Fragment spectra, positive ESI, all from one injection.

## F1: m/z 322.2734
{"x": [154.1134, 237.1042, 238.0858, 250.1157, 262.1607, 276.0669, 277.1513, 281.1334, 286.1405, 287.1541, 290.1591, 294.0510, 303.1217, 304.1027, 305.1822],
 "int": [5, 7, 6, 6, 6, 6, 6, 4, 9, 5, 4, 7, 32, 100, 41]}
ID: Best ion formula, uncertain: C20H36NO2+. Some main peaks are unassigned, so the spectrum may be mixed. Elutes at 208 s.

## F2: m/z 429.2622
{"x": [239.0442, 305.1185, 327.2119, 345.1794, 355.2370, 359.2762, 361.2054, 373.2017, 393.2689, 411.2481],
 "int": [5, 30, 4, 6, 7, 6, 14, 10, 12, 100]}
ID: Best ion formula, uncertain: C26H37O5+. Elutes at 245 s.

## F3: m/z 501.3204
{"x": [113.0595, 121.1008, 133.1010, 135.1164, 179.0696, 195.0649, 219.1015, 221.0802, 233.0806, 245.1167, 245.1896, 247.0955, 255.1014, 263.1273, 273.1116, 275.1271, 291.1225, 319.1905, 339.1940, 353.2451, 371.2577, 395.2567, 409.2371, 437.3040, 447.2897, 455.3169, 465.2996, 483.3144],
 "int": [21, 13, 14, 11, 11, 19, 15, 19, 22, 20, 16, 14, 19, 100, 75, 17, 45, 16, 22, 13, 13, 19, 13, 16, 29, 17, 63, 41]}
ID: Main product ions: 465.2996 C30H41O4+, 273.1116 C16H17O4+, 263.1273 C15H19O4+. Ion C30H45O6+, likely [M+H]+ of C30H44O6; structure open. Elutes at 286 s.

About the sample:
Source given for the study: soil microbial community
Mass spectrometer: LTQ Orbitrap Velos Pro
Study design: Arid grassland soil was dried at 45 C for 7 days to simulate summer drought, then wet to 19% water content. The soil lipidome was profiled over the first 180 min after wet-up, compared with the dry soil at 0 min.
This injection: time: 90 min after wet-up; method: LC-MS/MS positive mode, reversed-phase lipidomics; material: arid grassland soil; treatment: rewetting with water to 19% gravimetric water
Data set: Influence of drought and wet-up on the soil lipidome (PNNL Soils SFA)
